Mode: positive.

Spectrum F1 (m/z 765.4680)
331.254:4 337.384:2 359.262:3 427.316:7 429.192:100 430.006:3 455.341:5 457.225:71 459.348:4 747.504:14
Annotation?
Composition C40H71NaO10P+; not identified further. This scan alone may not settle the call. It comes off at 2347 s.

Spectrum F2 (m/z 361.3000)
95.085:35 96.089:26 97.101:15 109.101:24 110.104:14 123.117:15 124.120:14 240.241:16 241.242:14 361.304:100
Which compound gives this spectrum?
By mass alone: 123.117 C9H15+, 109.101 C8H13+, 97.101 C7H13+, 95.085 C7H11+. It comes off at 2313 s.

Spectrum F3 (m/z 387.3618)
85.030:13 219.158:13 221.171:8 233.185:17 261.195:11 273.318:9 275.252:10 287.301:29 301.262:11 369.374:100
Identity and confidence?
Composition C27H47O+; not identified further. This scan alone may not settle the call. Some main peaks are unassigned, so the spectrum may be mixed. It comes off at 2278 s.

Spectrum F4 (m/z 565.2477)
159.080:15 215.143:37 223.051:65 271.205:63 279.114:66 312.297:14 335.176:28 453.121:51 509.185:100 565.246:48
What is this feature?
Tentative composition C29H43O7P2+. It comes off at 2519 s.
Assigned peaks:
m/z 565.246 C29H43O7P2+ (precursor)
m/z 509.185 C25H35O7P2+ (C4H8 lost)
m/z 453.121 C21H27O7P2+
m/z 279.114 C15H20O3P+
m/z 271.205 C19H27O+
m/z 223.051 C11H12O3P+
m/z 215.143 C15H19O+
m/z 159.080 C11H11O+

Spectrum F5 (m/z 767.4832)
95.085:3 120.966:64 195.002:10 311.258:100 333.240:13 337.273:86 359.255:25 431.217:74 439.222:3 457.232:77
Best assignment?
Ion C40H73NaO10P+, likely [M+Na]+ of C40H73O10P; structure open. Class: Glycerophospholipids. It comes off at 2451 s.
Assigned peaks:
m/z 337.273 C21H37O3+
m/z 333.240 C19H34NaO3+
m/z 311.258 C19H35O3+
m/z 195.002 C3H9NaO6P+

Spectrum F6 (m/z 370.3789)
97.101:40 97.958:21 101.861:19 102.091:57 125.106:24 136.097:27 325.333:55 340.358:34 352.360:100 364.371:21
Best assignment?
By mass alone: 136.097 C5H14NO3+, 97.101 C7H13+. It comes off at 2528 s.

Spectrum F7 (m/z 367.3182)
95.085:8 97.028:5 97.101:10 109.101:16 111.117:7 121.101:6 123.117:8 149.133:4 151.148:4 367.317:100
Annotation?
Tentative composition C21H44NaO3+. Another ion of the same compound would help confirm this. It comes off at 2355 s.
Assigned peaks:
m/z 367.317 C21H44NaO3+ (precursor)
m/z 151.148 C11H19+
m/z 149.133 C11H17+
m/z 123.117 C9H15+
m/z 121.101 C9H13+
m/z 111.117 C8H15+
m/z 109.101 C8H13+
m/z 97.101 C7H13+
m/z 95.085 C7H11+

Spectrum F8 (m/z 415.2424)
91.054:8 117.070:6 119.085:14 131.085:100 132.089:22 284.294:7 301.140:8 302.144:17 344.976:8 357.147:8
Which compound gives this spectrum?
By mass alone: 131.085 C10H11+, 119.085 C9H11+, 117.070 C9H9+, 91.054 C7H7+. It comes off at 2370 s.

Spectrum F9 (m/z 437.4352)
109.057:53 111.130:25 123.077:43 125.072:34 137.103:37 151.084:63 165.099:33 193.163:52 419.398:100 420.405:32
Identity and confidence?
Composition C29H57O2+; not identified further. This scan alone may not settle the call. Some main peaks are unassigned, so the spectrum may be mixed. It comes off at 2527 s.

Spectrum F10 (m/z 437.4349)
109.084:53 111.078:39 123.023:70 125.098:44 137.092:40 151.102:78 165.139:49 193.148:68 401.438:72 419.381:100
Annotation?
Composition C29H57O2+; not identified further. This scan alone may not settle the call. Some main peaks are unassigned, so the spectrum may be mixed. It comes off at 2456 s.

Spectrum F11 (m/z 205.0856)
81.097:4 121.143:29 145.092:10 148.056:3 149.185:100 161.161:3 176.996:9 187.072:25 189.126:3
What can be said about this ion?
Composition C12H13O3+; not identified further. This scan alone may not settle the call. Some main peaks are unassigned, so the spectrum may be mixed. It comes off at 2484 s.

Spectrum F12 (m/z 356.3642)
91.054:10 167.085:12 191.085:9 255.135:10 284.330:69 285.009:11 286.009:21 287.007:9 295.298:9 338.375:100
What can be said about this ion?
By mass alone: 91.054 C7H7+. It comes off at 2301 s.

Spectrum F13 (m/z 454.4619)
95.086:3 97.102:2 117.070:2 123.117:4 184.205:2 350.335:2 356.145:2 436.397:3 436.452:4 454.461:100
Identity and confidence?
Tentative composition C29H60NO2+. It comes off at 2473 s.

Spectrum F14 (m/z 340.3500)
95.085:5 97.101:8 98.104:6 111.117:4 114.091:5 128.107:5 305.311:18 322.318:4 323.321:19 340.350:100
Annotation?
By mass alone: 111.117 C8H15+, 97.101 C7H13+, 95.085 C7H11+. It comes off at 2465 s.

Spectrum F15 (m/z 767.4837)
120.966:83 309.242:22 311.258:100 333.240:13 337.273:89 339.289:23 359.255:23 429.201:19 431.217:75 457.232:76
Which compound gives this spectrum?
Ion C40H73NaO10P+, likely [M+Na]+ of C40H73O10P; structure open. Class: Glycerophospholipids. It comes off at 2523 s.
Assigned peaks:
m/z 339.289 C21H39O3+
m/z 337.273 C21H37O3+
m/z 311.258 C19H35O3+
m/z 309.242 C19H33O3+

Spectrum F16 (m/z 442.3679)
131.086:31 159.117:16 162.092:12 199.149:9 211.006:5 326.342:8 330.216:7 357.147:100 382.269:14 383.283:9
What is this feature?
By mass alone: 159.117 C12H15+, 131.086 C10H11+. It comes off at 2375 s.

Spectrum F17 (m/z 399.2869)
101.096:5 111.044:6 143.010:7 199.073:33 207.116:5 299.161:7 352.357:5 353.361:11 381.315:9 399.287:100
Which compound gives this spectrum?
Tentative composition C24H40NaO3+. It comes off at 2284 s.
Assigned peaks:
m/z 399.287 C24H40NaO3+ (precursor)
m/z 299.161 C17H24NaO3+
m/z 199.073 C11H12NaO2+
m/z 143.010 C7H4NaO2+
m/z 111.044 C6H7O2+
m/z 101.096 C6H13O+

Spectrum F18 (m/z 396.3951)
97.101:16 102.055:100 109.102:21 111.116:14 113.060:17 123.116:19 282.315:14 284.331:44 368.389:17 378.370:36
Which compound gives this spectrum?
By mass alone: 123.116 C9H15+, 111.116 C8H15+, 109.102 C8H13+, 102.055 C4H8NO2+, 97.101 C7H13+. It comes off at 2453 s.

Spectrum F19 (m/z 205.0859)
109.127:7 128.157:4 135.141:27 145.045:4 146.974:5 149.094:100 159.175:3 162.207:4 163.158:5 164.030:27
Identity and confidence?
Tentative composition C12H13O3+. This scan alone may not settle the call. Some main peaks are unassigned, so the spectrum may be mixed. It comes off at 2416 s.

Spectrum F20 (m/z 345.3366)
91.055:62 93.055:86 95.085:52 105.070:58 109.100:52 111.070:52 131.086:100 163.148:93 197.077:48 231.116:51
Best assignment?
Tentative composition C21H45O3+. This scan alone may not settle the call. It comes off at 2359 s.

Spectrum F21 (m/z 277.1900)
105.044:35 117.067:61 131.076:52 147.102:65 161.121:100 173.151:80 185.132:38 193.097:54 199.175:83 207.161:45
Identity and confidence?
By mass alone: 105.044 C6H5N2+. It comes off at 2393 s.

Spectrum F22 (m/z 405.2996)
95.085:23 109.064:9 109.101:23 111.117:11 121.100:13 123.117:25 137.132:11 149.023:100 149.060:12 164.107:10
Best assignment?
Tentative composition C25H41O4+. This scan alone may not settle the call. It comes off at 2335 s.
Assigned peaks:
m/z 149.060 C9H9O2+
m/z 149.023 C8H5O3+
m/z 137.132 C10H17+
m/z 123.117 C9H15+
m/z 121.100 C9H13+
m/z 111.117 C8H15+
m/z 109.101 C8H13+
m/z 109.064 C7H9O+
m/z 95.085 C7H11+

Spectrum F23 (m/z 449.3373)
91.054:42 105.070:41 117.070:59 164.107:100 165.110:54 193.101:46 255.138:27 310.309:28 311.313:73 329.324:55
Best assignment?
By mass alone: 117.070 C9H9+, 105.070 C8H9+, 91.054 C7H7+. It comes off at 2464 s.

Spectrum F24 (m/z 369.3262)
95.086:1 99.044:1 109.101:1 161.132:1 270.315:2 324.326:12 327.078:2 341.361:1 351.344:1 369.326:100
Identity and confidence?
By mass alone: 161.132 C12H17+, 109.101 C8H13+, 95.086 C7H11+. It comes off at 2340 s.

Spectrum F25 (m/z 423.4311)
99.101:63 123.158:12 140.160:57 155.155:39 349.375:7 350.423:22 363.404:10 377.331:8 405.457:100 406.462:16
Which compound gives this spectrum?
Tentative composition C27H55N2O+. This scan alone may not settle the call. Some main peaks are unassigned, so the spectrum may be mixed. It comes off at 2280 s.

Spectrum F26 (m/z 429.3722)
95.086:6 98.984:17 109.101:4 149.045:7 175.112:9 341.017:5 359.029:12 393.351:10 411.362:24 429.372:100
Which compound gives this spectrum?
Ion C29H49O2+, likely [M+H]+ of C29H48O2; structure open. It comes off at 2363 s.
Possible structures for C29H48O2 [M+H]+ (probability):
CCC(CCC(C)C1CCC2C3C(=O)C=C4CC(O)CCC4(C)C3CCC12C)C(C)C (19%)
1alpha-Hydroxyvitamin D5, C=C1C(=CC=C2CCCC3(C)C2CCC3C(C)CCC(CC)C(C)C)CC(O)CC1O (9%)
CCC(CCC(C)C1CCC2C3C(C=O)=C4CC(O)CCC4(C)C3CCC12C)C(C)C (4%)
Stigmastane-3,6-dione, CCC(CCC(C)C1CCC2C3CC(=O)C4CC(=O)CCC4(C)C3CCC12C)C(C)C (3%)
other (65%)
Assigned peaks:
m/z 429.372 C29H49O2+ (precursor)
m/z 411.362 C29H47O+ (H2O lost)
m/z 393.351 C29H45+ (2 H2O lost)
m/z 175.112 C12H15O+
m/z 109.101 C8H13+
m/z 95.086 C7H11+

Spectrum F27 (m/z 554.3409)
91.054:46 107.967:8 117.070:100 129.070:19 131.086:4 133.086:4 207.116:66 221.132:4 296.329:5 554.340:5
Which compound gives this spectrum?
By mass alone: 129.070 C10H9+, 117.070 C9H9+, 91.054 C7H7+. It comes off at 2321 s.

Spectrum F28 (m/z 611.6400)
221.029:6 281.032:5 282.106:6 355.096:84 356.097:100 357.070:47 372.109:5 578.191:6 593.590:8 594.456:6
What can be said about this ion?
Reads as siloxane background ion. This scan alone may not settle the call. It comes off at 2315 s.

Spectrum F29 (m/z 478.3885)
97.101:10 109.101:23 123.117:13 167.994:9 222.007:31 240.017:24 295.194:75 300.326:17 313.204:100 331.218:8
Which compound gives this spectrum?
Tentative composition C29H52NO4+. It comes off at 2306 s.

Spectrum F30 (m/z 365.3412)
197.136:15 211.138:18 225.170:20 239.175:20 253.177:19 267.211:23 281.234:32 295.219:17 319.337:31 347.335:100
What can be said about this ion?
Tentative composition C24H45O2+. Some main peaks are unassigned, so the spectrum may be mixed. It comes off at 2408 s.

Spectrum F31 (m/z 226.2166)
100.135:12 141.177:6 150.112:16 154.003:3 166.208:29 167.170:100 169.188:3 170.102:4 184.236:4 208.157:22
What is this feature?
Tentative composition C14H28NO+. This scan alone may not settle the call. Some main peaks are unassigned, so the spectrum may be mixed. It comes off at 2406 s.

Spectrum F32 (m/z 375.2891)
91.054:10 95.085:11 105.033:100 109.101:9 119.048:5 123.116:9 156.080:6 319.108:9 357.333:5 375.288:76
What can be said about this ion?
Tentative composition C24H39O3+. It comes off at 2524 s.
Assigned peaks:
m/z 375.288 C24H39O3+ (precursor)
m/z 123.116 C9H15+
m/z 119.048 C8H7O+
m/z 109.101 C8H13+
m/z 105.033 C7H5O+
m/z 95.085 C7H11+
m/z 91.054 C7H7+

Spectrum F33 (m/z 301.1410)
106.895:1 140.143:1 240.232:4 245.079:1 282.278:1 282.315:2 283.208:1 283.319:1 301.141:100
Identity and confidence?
Neutral losses: C4H8 to 245.079. By mass alone: 140.143 C9H18N+. It comes off at 2428 s.

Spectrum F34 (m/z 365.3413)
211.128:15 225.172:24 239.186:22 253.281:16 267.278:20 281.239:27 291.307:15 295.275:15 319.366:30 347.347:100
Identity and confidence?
Composition C24H45O2+; not identified further. This scan alone may not settle the call. Some main peaks are unassigned, so the spectrum may be mixed. It comes off at 2344 s.

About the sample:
Organism or sample type: Homo sapiens
Mass spectrometer: LTQ Orbitrap Velos
Preparation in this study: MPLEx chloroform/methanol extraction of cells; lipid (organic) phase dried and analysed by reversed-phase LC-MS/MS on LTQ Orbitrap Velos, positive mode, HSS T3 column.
Material: primary human airway epithelial cells
Treatment: icMERS-CoV infection
Time: 0 h
Method: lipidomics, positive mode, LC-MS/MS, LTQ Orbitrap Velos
Extract: MPLEx chloroform/methanol, lipid phase
Data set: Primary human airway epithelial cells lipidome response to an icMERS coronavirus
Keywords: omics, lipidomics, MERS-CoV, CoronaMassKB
